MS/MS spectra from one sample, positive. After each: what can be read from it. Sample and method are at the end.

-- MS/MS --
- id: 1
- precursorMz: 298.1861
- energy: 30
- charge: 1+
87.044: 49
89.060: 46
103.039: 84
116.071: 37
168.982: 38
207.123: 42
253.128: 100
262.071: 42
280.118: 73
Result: Composition C12H28NO7+; not identified further. This scan alone may not settle the call. Observed at 230 s.
Fragment ions: 87.044 = C4H7O2+; 89.060 = C4H9O2+; 103.039 = C4H7O3+; 207.123 = C9H19O5+; 253.128 = C10H21O7+

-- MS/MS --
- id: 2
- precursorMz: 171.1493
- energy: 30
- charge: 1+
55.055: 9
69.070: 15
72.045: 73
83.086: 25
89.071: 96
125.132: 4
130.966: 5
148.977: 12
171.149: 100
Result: Likely formula C9H18N2O ([M+H]+, ion C9H19N2O+). Observed at 233 s.
Ranked candidates for C9H18N2O [M+H]+: 28% 3-Cyclohexyl-1,1-dimethylurea, CN(C)C(=O)NC1CCCCC1; 72% something else
Fragment ions: 55.055 = C4H7+; 69.070 = C5H9+; 72.045 = C3H6NO+; 83.086 = C6H11+; 89.071 = C3H9N2O+; 171.149 = C9H19N2O+ (precursor)

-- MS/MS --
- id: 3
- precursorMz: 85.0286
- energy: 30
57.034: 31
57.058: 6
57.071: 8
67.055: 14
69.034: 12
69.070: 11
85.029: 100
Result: Composition C4H5O2+; not identified further. Possibly formed in the source. Observed at 230 s.

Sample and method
Mass spectrometer: Thermo Scientific Q Exactive Plus
